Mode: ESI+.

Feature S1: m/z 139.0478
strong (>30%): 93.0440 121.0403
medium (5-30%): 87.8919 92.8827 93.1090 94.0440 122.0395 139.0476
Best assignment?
Tentatively Urocanic acid, O=C(O)C=Cc1cnc[nH]1 (C6H6N2O2, [M+H]+). This scan alone may not settle the call. Confidence 0.69. RT = 0.4 min.
Peaks: 93.0440 C5H5N2+ (loss of CH2O2); 121.0403 C6H5N2O+ (loss of H2O)
Structure candidates for C6H6N2O2 [M+H]+, most likely first: Urocanic acid, O=C(O)C=Cc1cnc[nH]1: 0.69; something else: 0.31

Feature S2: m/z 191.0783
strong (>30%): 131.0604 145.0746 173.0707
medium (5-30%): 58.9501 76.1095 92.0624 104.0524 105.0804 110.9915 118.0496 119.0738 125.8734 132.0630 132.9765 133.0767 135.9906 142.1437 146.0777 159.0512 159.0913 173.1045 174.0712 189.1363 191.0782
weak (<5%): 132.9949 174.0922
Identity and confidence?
Procodazole, O=C(O)CCc1nc2ccccc2[nH]1; C10H10N2O2, [M+H]+. No standard was run. Likely class: Benzimidazoles. This scan alone may not settle the call. Confidence 0.93. RT = 0.8 min.
Peaks: 131.0604 C8H7N2+ from *Cc1nc2ccccc2[nH]1; 133.0767 C8H9N2+ from *Cc1nc2ccccc2[nH]1; 145.0746 C9H9N2+ (loss of CH2O2); 173.0707 C10H9N2O+ (loss of H2O)
Structure candidates for C10H10N2O2 [M+H]+, most likely first: Procodazole, O=C(O)CCc1nc2ccccc2[nH]1: 0.93; something else: 0.07

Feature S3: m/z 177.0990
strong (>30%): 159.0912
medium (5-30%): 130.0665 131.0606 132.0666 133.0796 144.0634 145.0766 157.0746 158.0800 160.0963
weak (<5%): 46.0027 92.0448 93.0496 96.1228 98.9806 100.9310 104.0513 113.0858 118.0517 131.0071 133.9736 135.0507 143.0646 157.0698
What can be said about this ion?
C10H13N2O+; most likely C10H12N2O as [M+H]+. No structure assigned. Confidence 0.88. RT = 0.8 min.
Peaks: 130.0665 C9H8N+ (loss of CH5NO); 131.0606 C8H7N2+ (loss of C2H6O); 145.0766 C9H9N2+ (loss of CH4O); 159.0912 C10H11N2+ (loss of H2O)
Structure candidates for C10H12N2O [M+H]+, most likely first: 3-(1H-benzimidazol-2-yl)propan-1-ol, OCCCc1nc2ccccc2[nH]1: 0.45; something else: 0.55

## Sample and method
Instrument: impact
Preparation in this study: Sea surface water extracted on C18 or carbon solid phase; aerosol collected as sea spray; injections of 5-20 uL; reversed-phase LC on Bruker maXis Impact QTOF.
Study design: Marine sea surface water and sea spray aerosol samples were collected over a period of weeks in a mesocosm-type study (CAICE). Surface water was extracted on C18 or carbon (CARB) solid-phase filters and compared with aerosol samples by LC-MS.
Material: sea surface water
Method: injection 20 uL
Extract: C18 solid-phase filter
Title: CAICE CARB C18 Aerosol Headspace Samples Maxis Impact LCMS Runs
Keywords: CAICE
